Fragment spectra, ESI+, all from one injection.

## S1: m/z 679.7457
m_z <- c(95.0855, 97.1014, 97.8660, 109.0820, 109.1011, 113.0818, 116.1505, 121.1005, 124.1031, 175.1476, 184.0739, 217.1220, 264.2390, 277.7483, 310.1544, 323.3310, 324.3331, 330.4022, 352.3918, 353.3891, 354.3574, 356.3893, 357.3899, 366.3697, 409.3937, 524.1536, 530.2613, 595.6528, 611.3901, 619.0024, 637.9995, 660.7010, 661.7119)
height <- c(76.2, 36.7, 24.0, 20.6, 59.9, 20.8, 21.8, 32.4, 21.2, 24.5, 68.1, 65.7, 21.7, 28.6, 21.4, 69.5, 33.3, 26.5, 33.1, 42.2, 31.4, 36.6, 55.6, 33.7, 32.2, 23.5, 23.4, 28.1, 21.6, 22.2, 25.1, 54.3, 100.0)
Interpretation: Small ions: 109.1011 C8H13+, 97.1014 C7H13+, 95.0855 C7H11+. RT = 68.6 min

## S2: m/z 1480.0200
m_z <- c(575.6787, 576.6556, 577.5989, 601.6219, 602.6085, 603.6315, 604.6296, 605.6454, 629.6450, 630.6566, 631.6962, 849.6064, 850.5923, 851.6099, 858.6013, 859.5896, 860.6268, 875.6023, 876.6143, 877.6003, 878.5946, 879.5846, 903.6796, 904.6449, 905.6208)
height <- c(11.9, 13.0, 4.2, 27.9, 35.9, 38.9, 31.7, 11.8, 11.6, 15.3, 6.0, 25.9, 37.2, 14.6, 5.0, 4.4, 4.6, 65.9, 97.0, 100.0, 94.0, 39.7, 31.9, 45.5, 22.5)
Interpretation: Tentative composition C81H148NaO17P2+. What was isolated is the M+2 isotope of that ion. RT = 67.4 min

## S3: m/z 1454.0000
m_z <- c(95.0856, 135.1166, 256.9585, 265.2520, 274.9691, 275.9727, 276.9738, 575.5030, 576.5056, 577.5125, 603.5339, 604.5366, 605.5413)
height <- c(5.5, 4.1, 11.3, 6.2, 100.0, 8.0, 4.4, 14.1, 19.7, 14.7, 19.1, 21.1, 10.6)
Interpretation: Tentative composition C79H146NaO17P2+. What was isolated is the M+2 isotope of that ion. RT = 67.6 min

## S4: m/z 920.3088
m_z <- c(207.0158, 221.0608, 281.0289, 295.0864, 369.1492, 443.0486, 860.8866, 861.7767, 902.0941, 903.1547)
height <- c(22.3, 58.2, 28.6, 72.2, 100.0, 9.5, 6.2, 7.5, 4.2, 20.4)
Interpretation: Reads as siloxane background ion. A better scan would help confirm this. RT = 67.8 min

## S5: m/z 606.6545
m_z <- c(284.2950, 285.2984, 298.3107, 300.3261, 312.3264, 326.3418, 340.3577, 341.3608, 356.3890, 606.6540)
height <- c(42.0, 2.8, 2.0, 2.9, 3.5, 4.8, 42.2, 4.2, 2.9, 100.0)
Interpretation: Tentative composition C41H84NO+. RT = 69.1 min.
Peaks: 606.6540: C41H84NO+ (precursor); 356.3890: C23H50NO+; 340.3577: C22H46NO+; 326.3418: C21H44NO+; 312.3264: C20H42NO+; 300.3261: C19H42NO+; 298.3107: C19H40NO+; 284.2950: C18H38NO+
Candidates for C41H83NO [M+H]+, with the chance of each: CCCCCCCCCCCCCCCCCCCCCC(=O)NCCCCCCCCCCCCCCCCCCC (in silico), p=7%; CCCCCCCCCCCCCCCCCCCCCCCNC(=O)CCCCCCCCCCCCCCCCC (in silico), p=5%; none of these, p=88%

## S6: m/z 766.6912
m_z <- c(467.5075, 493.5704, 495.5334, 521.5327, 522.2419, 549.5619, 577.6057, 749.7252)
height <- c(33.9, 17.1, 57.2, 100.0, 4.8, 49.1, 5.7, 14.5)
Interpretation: The ion is C47H92NO6+. A better scan would help confirm this. RT = 68.9 min.
Peaks: 549.5619: C37H73O2+; 521.5327: C35H69O2+; 493.5704: C35H73+

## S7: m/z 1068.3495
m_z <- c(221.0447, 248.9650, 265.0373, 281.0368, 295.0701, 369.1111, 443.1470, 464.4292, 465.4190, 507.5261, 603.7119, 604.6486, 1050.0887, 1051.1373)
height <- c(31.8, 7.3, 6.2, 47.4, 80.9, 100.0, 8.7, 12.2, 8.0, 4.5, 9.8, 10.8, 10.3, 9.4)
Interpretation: Reads as siloxane background ion. A better scan would help confirm this. RT = 69.1 min

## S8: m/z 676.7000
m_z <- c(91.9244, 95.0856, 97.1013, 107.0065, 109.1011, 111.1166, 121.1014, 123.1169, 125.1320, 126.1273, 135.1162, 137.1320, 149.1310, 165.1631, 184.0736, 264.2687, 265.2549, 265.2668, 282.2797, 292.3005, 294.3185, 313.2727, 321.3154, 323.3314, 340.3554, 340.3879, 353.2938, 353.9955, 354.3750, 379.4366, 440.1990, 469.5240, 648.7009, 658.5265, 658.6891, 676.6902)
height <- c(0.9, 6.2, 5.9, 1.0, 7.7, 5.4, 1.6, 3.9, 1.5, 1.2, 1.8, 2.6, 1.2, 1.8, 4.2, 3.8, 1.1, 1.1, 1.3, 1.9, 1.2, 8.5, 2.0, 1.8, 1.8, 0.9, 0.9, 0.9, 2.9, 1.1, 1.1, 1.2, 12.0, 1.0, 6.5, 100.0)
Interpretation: Losses from the precursor: H2O to 658.6891. Small ions: 137.1320 C10H17+, 126.1273 C8H16N+, 125.1320 C9H17+, 123.1169 C9H15+, 121.1014 C9H13+, 111.1166 C8H15+, 109.1011 C8H13+, 97.1013 C7H13+, 95.0856 C7H11+. RT = 68.3 min

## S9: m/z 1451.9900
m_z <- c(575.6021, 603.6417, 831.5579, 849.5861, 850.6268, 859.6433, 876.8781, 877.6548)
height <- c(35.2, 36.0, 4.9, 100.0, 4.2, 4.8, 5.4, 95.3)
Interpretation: Tentative composition C79H146NaO17P2+. A better scan would help confirm this. Some main peaks are unassigned, so the spectrum may be mixed. RT = 67.4 min

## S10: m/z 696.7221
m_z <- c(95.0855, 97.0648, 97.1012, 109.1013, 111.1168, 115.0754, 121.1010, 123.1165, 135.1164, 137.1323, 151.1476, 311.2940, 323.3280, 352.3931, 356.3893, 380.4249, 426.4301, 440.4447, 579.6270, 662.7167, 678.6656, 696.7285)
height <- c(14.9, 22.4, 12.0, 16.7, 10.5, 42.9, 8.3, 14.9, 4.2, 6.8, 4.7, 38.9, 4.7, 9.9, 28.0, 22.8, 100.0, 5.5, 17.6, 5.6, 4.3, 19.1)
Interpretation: Candidate ion formulas, none certain: C45H94NO3+ (score 0.50, explains 95%). If C45H94NO3+: fragments: 440.4447 C28H58NO2+, 426.4301 C27H56NO2+, 380.4249 C26H54N+, 356.3893 C23H50NO+, 352.3931 C24H50N+, 311.2940 C20H39O2+, 151.1476 C11H19+, 137.1323 C10H17+, 135.1164 C10H15+, 123.1165 C9H15+, 121.1010 C9H13+, 115.0754 C6H11O2+, 111.1168 C8H15+, 109.1013 C8H13+, 97.1012 C7H13+, 97.0648 C6H9O+, 95.0855 C7H11+. RT = 68.3 min

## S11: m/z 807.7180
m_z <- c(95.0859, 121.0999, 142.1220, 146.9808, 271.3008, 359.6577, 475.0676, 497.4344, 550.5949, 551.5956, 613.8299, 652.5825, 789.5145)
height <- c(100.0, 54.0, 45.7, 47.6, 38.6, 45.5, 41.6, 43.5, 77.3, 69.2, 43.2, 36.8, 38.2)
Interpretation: Tentative composition C49H95N2O6+. Another ion of the same compound would help confirm this. RT = 69.0 min.
Peaks: 652.5825: C40H78NO5+; 550.5949: C37H76NO+; 497.4344: C29H57N2O4+; 271.3008: C18H39O+; 146.9808: C3HNO6+•; 142.1220: C8H16NO+; 95.0859: C7H11+

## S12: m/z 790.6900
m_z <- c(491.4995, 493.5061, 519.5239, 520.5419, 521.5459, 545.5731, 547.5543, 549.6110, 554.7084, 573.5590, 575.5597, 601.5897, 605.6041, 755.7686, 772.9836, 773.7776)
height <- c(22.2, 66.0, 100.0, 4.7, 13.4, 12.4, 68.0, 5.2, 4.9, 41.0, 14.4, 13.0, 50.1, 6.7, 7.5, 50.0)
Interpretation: The ion is C49H92NO6+. A better scan would help confirm this. RT = 68.2 min

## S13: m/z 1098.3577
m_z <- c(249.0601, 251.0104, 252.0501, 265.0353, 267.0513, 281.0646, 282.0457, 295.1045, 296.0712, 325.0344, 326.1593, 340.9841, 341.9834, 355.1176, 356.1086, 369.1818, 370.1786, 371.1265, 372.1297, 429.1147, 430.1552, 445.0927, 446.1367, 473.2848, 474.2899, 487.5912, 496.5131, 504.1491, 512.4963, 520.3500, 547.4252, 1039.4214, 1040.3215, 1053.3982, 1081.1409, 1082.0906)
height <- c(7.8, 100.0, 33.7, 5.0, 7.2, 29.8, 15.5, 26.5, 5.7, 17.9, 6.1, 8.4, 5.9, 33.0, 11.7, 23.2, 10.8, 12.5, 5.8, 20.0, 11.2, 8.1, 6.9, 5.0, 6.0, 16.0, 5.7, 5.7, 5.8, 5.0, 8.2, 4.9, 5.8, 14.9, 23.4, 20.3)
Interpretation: Reads as siloxane background ion. A better scan would help confirm this. RT = 68.3 min

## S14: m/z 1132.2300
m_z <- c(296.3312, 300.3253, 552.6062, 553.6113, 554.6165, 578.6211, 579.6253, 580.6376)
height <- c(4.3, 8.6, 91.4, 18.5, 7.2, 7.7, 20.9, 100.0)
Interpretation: Tentative composition C76H159N2O2+. Another ion of the same compound would help confirm this. Some main peaks are unassigned, so the spectrum may be mixed. RT = 68.1 min

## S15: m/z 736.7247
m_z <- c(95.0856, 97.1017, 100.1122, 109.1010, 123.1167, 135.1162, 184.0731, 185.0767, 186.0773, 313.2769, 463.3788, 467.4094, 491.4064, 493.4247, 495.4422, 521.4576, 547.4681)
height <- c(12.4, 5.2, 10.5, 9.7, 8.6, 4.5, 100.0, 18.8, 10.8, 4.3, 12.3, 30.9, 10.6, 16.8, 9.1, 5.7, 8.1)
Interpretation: Small ions: 123.1167 C9H15+, 109.1010 C8H13+, 100.1122 C6H14N+, 97.1017 C7H13+, 95.0856 C7H11+. RT = 67.6 min

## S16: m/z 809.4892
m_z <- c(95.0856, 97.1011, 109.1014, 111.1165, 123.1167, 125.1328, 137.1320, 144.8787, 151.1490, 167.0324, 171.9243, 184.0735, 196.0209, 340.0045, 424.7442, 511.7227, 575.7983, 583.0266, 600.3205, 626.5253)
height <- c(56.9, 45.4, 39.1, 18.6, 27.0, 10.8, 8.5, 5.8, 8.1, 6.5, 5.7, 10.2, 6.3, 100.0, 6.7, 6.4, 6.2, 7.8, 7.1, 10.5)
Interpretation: Small ions: 151.1490 C11H19+, 137.1320 C10H17+, 125.1328 C9H17+, 123.1167 C9H15+, 111.1165 C8H15+, 109.1014 C8H13+, 97.1011 C7H13+, 95.0856 C7H11+. RT = 67.7 min

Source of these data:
Source: Homo sapiens
Mass spectrometer: LTQ Orbitrap Velos
Study design: Primary human airway epithelial cells were infected with icMERS-CoV or mock-infected and collected over a time course (0 to 48 h) for lipidomics. The design allows comparison of infected versus mock cells at matched time points.
Material: primary human airway epithelial cells
Time: 36 h
Treatment: mock infection
Extract: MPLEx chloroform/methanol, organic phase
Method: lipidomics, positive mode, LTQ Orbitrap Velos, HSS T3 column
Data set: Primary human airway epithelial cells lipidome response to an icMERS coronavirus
